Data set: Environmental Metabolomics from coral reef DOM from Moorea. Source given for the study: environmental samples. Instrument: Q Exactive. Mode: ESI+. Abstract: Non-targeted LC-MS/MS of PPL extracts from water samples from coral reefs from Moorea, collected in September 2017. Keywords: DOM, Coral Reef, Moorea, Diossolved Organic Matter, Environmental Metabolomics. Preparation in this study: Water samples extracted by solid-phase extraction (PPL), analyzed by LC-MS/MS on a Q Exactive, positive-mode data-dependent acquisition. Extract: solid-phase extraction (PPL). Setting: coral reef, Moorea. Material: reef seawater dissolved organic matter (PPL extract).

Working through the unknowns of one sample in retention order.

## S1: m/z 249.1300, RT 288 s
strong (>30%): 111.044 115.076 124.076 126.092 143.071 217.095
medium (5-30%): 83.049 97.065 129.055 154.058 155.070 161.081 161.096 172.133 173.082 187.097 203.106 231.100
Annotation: Low-mass fragments fit 97.065 C6H9O+, 83.049 C5H7O+. No confident formula. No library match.

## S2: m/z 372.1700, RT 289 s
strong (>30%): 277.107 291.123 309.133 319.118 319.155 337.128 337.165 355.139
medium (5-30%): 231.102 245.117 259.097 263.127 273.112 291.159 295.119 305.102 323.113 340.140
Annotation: Probably not a sample metabolite as such: calcium adduct ion, CaC16H30NO6+. (p = 0.80)

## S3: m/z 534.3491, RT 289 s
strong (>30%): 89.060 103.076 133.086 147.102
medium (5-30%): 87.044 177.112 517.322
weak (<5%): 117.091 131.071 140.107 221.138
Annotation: [M+NH4]+ of C23H48O12, probably COCCOCCOCCOCCOCCOCCOCCOCCOCCOCCOCCO. Class: Organooxygen compounds. (p = 0.77).
Structure candidates for C23H48O12 [M+NH4]+, most likely first: 77% COCCOCCOCCOCCOCCOCCOCCOCCOCCOCCOCCO | 23% not listed
Annotated peaks: m/z 87.044 C4H7O2+ | m/z 89.060 C4H9O2+ | m/z 103.076 C5H11O2+ from *CCOCCOC | m/z 133.086 C6H13O3+ | m/z 147.102 C7H15O3+ from *CCOCCOCCOC | m/z 177.112 C8H17O4+ | m/z 517.322 C23H49O12+ (NH3 lost)

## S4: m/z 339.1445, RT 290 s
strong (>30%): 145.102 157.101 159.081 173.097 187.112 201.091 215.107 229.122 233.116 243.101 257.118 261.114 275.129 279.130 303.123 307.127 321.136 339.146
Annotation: Ion C17H23O7+, likely [M+H]+ of C17H22O7; structure open. (p = 0.89).
Annotated peaks: m/z 157.101 C12H13+ | m/z 159.081 C11H11O+ | m/z 173.097 C12H13O+ | m/z 187.112 C13H15O+ | m/z 201.091 C13H13O2+ | m/z 215.107 C14H15O2+ | m/z 229.122 C15H17O2+ | m/z 243.101 C15H15O3+ (C2H8O4 lost) | m/z 257.118 C16H17O3+ (CH6O4 lost) | m/z 275.129 C16H19O4+ (CH2O2 + H2O lost) | m/z 303.123 C17H19O5+ (2 H2O lost) | m/z 339.146 C17H23O7+ (precursor)

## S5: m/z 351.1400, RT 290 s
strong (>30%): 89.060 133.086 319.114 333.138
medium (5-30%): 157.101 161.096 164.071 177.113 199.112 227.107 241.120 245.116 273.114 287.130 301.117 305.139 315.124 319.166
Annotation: Precursor loses CH4O to 319.114. Low-mass fragments fit 157.101 C12H13+, 133.086 C6H13O3+, 89.060 C4H9O2+. No confident formula. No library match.

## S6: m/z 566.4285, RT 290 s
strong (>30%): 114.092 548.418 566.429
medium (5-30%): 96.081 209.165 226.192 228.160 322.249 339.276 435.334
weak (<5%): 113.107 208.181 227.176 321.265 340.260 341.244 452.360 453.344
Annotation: Tentatively O=C1CCCCCNC(=O)CCCCCNC(=O)CCCCCNC(=O)CCCCCNC(=O)CCCCCN1 (C30H55N5O5, [M+H]+). (p = 0.58).
Structure candidates for C30H55N5O5 [M+H]+, most likely first: 58% O=C1CCCCCNC(=O)CCCCCNC(=O)CCCCCNC(=O)CCCCCNC(=O)CCCCCN1 | 42% not listed
Annotated peaks: m/z 96.081 C6H10N+ | m/z 113.107 C6H13N2+ | m/z 114.092 C6H12NO+ | m/z 208.181 C12H22N3+ | m/z 209.165 C12H21N2O+ | m/z 226.192 C12H24N3O+ | m/z 227.176 C12H23N2O2+ | m/z 228.160 C12H22NO3+ | m/z 321.265 C18H33N4O+ | m/z 322.249 C18H32N3O2+ | m/z 339.276 C18H35N4O2+ | m/z 340.260 C18H34N3O3+ | m/z 341.244 C18H33N2O4+ | m/z 435.334 C24H43N4O3+ | m/z 452.360 C24H46N5O3+ | m/z 453.344 C24H45N4O4+ | m/z 548.418 C30H54N5O4+ (H2O lost) | m/z 566.429 C30H56N5O5+ (precursor)

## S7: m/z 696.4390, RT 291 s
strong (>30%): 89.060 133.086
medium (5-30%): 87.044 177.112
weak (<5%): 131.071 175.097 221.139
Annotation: [M+NH4]+ of C30H62O16, probably HO-PEG15-OH, OCCOCCOCCOCCOCCOCCOCCOCCOCCOCCOCCOCCOCCOCCOCCO. Class: Organooxygen compounds. (p = 0.89).
Structure candidates for C30H62O16 [M+NH4]+, most likely first: 89% HO-PEG15-OH, OCCOCCOCCOCCOCCOCCOCCOCCOCCOCCOCCOCCOCCOCCOCCO | 11% not listed
Annotated peaks: m/z 87.044 C4H7O2+ | m/z 89.060 C4H9O2+ from *CCOCCO | m/z 131.071 C6H11O3+ | m/z 133.086 C6H13O3+ from *CCOCCOCCO | m/z 177.112 C8H17O4+ from *CCOCCOCCOCCO

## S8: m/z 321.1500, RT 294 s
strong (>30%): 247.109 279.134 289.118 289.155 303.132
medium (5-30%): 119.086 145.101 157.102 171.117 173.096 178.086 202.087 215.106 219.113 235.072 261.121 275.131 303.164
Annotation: Low-mass fragments fit 171.117 C13H15+, 157.102 C12H13+, 119.086 C9H11+. No confident formula. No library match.

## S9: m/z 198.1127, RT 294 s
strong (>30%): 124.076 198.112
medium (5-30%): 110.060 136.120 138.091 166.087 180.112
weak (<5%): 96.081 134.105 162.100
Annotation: Ion C10H16NO3+, likely [M+H]+ of C10H15NO3; structure open. (p = 0.72).
Annotated peaks: m/z 110.060 C6H8NO+ (C4H8O2 lost) | m/z 124.076 C7H10NO+ (C3H6O2 lost) | m/z 138.091 C8H12NO+ (C2H4O2 lost) | m/z 166.087 C9H12NO2+ (CH4O lost) | m/z 198.112 C10H16NO3+ (precursor)

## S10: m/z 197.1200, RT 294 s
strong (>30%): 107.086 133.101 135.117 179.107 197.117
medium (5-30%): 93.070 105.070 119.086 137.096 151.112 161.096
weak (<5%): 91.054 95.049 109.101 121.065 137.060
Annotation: Ion C11H17O3+, likely [M+H]+ of C11H16O3; structure open. (p = 0.86).
Structure candidates for C11H16O3 [M+H]+, most likely first: 29% Loliolide, CC1(C)CC(O)CC2(C)OC(=O)C=C12 | 71% not listed
Annotated peaks: m/z 91.054 C7H7+ | m/z 93.070 C7H9+ | m/z 105.070 C8H9+ (C3H8O3 lost) | m/z 107.086 C8H11+ (C3H6O3 lost) | m/z 119.086 C9H11+ (C2H6O3 lost) | m/z 121.065 C8H9O+ (C3H8O2 lost) | m/z 133.101 C10H13+ (CH2O2 + H2O lost) | m/z 135.117 C10H15+ (CH2O3 lost) | m/z 137.060 C8H9O2+ (C3H8O lost) | m/z 137.096 C9H13O+ (C2H4O2 lost) | m/z 151.112 C10H15O+ (CH2O2 lost) | m/z 161.096 C11H13O+ (2 H2O lost) | m/z 179.107 C11H15O2+ (H2O lost) | m/z 197.117 C11H17O3+ (precursor)

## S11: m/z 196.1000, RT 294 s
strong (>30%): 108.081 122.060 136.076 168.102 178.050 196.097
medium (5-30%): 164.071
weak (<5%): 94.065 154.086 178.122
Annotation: Ion C10H14NO3+, likely [M+H]+ of C10H13NO3; structure open. (p = 0.74).
Annotated peaks: m/z 94.065 C6H8N+ | m/z 108.081 C7H10N+ (C3H4O3 lost) | m/z 122.060 C7H8NO+ (C3H6O2 lost) | m/z 136.076 C8H10NO+ (C2H4O2 lost) | m/z 154.086 C8H12NO2+ (C2H2O lost) | m/z 164.071 C9H10NO2+ (CH4O lost) | m/z 168.102 C9H14NO2+ (CO lost) | m/z 196.097 C10H14NO3+ (precursor)

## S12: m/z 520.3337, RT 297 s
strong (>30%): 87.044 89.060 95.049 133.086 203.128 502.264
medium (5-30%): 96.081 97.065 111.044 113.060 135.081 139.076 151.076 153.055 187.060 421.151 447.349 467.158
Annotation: Tentative composition C22H50NO12+. (p = 0.74).
Annotated peaks: m/z 87.044 C4H7O2+ | m/z 89.060 C4H9O2+ | m/z 95.049 C6H7O+ | m/z 97.065 C6H9O+ | m/z 111.044 C6H7O2+ | m/z 113.060 C6H9O2+ | m/z 133.086 C6H13O3+ | m/z 135.081 C9H11O+ | m/z 139.076 C8H11O2+ | m/z 151.076 C9H11O2+ | m/z 153.055 C8H9O3+ | m/z 187.060 C8H11O5+ | m/z 203.128 C10H19O4+

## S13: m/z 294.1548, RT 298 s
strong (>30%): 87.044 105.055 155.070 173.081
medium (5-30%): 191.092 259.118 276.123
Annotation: Tentatively 3R-[3R-(3R-Hydroxybutyryloxy)-butyryloxy)buteric acid, CC(O)CC(=O)OC(C)CC(=O)OC(C)CC(=O)O (C12H20O7, [M+NH4]+). Class: Carboxylic acids and derivatives. (p = 0.70).
Structure candidates for C12H20O7 [M+NH4]+, most likely first: 70% 3R-[3R-(3R-Hydroxybutyryloxy)-butyryloxy)buteric acid, CC(O)CC(=O)OC(C)CC(=O)OC(C)CC(=O)O | 30% not listed
Annotated peaks: m/z 87.044 C4H7O2+ | m/z 105.055 C4H9O3+ | m/z 155.070 C8H11O3+ | m/z 173.081 C8H13O4+ | m/z 191.092 C8H15O5+ | m/z 259.118 C12H19O6+ (H2O + NH3 lost)

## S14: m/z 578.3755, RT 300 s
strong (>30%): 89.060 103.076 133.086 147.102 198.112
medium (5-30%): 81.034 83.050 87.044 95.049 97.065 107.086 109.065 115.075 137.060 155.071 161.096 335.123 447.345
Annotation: Tentative composition C25H56NO13+. Class: Organooxygen compounds. (p = 0.74).
Annotated peaks: m/z 81.034 C5H5O+ | m/z 83.050 C5H7O+ | m/z 87.044 C4H7O2+ | m/z 89.060 C4H9O2+ | m/z 95.049 C6H7O+ | m/z 97.065 C6H9O+ | m/z 103.076 C5H11O2+ | m/z 107.086 C8H11+ | m/z 109.065 C7H9O+ | m/z 115.075 C6H11O2+ | m/z 133.086 C6H13O3+ | m/z 137.060 C8H9O2+ | m/z 147.102 C7H15O3+ | m/z 155.071 C8H11O3+ | m/z 161.096 C11H13O+ | m/z 198.112 C10H16NO3+

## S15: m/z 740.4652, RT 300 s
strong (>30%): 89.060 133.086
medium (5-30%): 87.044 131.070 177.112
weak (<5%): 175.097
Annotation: [M+NH4]+ of C32H66O17, probably HO-PEG16-OH, OCCOCCOCCOCCOCCOCCOCCOCCOCCOCCOCCOCCOCCOCCOCCOCCO. Class: Organooxygen compounds. (p = 0.84).
Structure candidates for C32H66O17 [M+NH4]+, most likely first: 84% HO-PEG16-OH, OCCOCCOCCOCCOCCOCCOCCOCCOCCOCCOCCOCCOCCOCCOCCOCCO | 16% not listed
Annotated peaks: m/z 87.044 C4H7O2+ | m/z 89.060 C4H9O2+ from *CCOCCO | m/z 131.070 C6H11O3+ | m/z 133.086 C6H13O3+ from *CCOCCOCCO | m/z 177.112 C8H17O4+ from *CCOCCOCCOCCO

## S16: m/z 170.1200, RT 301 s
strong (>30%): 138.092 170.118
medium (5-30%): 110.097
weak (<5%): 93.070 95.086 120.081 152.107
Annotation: Ion C9H16NO2+, likely [M+H]+ of C9H15NO2; structure open. (p = 0.83).
Annotated peaks: m/z 110.097 C7H12N+ (C2H4O2 lost) | m/z 138.092 C8H12NO+ (CH4O lost) | m/z 170.118 C9H16NO2+ (precursor)

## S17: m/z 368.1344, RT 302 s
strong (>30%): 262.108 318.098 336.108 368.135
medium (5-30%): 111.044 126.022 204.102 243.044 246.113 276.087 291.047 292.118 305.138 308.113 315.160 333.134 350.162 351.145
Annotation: Ion C17H22NO8+, likely [M+H]+ of C17H21NO8; structure open. (p = 0.86).
Annotated peaks: m/z 111.044 C6H7O2+ | m/z 204.102 C12H14NO2+ | m/z 246.113 C14H16NO3+ | m/z 262.108 C14H16NO4+ | m/z 276.087 C14H14NO5+ (C3H8O3 lost) | m/z 292.118 C15H18NO5+ (C2H4O3 lost) | m/z 308.113 C15H18NO6+ (C2H4O2 lost) | m/z 318.098 C16H16NO6+ (CH6O2 lost) | m/z 336.108 C16H18NO7+ (CH4O lost) | m/z 368.135 C17H22NO8+ (precursor)

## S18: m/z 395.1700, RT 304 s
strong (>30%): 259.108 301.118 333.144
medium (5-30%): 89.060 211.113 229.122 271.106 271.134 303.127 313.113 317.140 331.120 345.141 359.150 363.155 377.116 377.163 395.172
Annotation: Composition C20H27O8+; not identified further. A better scan would help confirm this. Much of the strong signal is not assigned to this ion.

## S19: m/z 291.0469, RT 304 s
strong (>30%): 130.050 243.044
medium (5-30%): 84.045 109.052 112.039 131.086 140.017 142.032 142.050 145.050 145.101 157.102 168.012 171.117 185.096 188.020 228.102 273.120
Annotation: Tentative composition C10H15N2O4S2+. A better scan would help confirm this. (p = 0.86).
Annotated peaks: m/z 84.045 C4H6NO+ | m/z 112.039 C5H6NO2+ | m/z 130.050 C5H8NO3+ | m/z 131.086 C10H11+ | m/z 140.017 C6H6NOS+ | m/z 142.032 C6H8NOS+ | m/z 142.050 C6H8NO3+ | m/z 145.050 C6H9O4+ | m/z 168.012 C7H6NO2S+ | m/z 188.020 C7H10NOS2+ | m/z 243.044 C9H11N2O4S+ (CH4S lost)

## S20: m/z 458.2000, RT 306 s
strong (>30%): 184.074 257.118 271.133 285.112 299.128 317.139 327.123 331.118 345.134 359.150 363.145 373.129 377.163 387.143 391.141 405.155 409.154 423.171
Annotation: No confident formula. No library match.

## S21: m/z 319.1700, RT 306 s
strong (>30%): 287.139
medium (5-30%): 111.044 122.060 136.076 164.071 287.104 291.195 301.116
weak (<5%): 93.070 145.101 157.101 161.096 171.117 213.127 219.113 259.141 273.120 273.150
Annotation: Low-mass fragments fit 111.044 C6H7O2+. No confident formula. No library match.

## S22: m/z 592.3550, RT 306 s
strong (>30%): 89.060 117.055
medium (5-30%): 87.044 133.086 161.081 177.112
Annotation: [M+NH4]+ of C25H50O14, probably COC(=O)COCCOCCOCCOCCOCCOCCOCCOCCOCCOCCOCCO. Class: Carboxylic acids and derivatives. (p = 0.74).
Structure candidates for C25H50O14 [M+NH4]+, most likely first: 74% COC(=O)COCCOCCOCCOCCOCCOCCOCCOCCOCCOCCOCCO | 26% not listed
Annotated peaks: m/z 87.044 C4H7O2+ | m/z 89.060 C4H9O2+ from *CCOCCO | m/z 117.055 C5H9O3+ | m/z 133.086 C6H13O3+ from *CCOCCOCCO | m/z 161.081 C7H13O4+ | m/z 177.112 C8H17O4+ from *CCOCCOCCOCCO

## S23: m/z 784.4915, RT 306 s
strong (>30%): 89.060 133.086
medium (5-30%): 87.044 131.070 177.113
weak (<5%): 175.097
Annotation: [M+NH4]+ of C34H70O18, probably HO-PEG17-OH, OCCOCCOCCOCCOCCOCCOCCOCCOCCOCCOCCOCCOCCOCCOCCOCCOCCO. Class: Organooxygen compounds. (p = 0.87).
Structure candidates for C34H70O18 [M+NH4]+, most likely first: 87% HO-PEG17-OH, OCCOCCOCCOCCOCCOCCOCCOCCOCCOCCOCCOCCOCCOCCOCCOCCOCCO | 13% not listed
Annotated peaks: m/z 87.044 C4H7O2+ | m/z 89.060 C4H9O2+ from *CCOCCO | m/z 131.070 C6H11O3+ | m/z 133.086 C6H13O3+ from *CCOCCOCCO | m/z 177.113 C8H17O4+ from *CCOCCOCCOCCO

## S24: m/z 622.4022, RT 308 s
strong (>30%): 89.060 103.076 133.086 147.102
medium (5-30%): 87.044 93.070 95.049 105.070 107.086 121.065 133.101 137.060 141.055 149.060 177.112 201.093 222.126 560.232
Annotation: Ion C27H60NO14+, likely [M+NH4]+ of C27H56O14; structure open. (p = 0.74).
Structure candidates for C27H56O14 [M+NH4]+, most likely first: 47% COCCOCCOCCOCCOCCOCCOCCOCCOCCOCCOCCOCCOCCO | 53% not listed
Annotated peaks: m/z 87.044 C4H7O2+ | m/z 89.060 C4H9O2+ | m/z 93.070 C7H9+ | m/z 95.049 C6H7O+ | m/z 103.076 C5H11O2+ | m/z 105.070 C8H9+ | m/z 107.086 C8H11+ | m/z 121.065 C8H9O+ | m/z 133.086 C6H13O3+ | m/z 133.101 C10H13+ | m/z 137.060 C8H9O2+ | m/z 141.055 C7H9O3+ | m/z 147.102 C7H15O3+ | m/z 149.060 C9H9O2+ | m/z 177.112 C8H17O4+

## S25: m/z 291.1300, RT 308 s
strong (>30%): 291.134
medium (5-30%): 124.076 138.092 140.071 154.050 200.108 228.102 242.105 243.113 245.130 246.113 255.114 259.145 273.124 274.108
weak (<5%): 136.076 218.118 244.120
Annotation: Low-mass fragments fit 154.050 C7H8NO3+, 140.071 C7H10NO2+, 138.092 C8H12NO+, 136.076 C8H10NO+, 124.076 C7H10NO+. No confident formula. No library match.
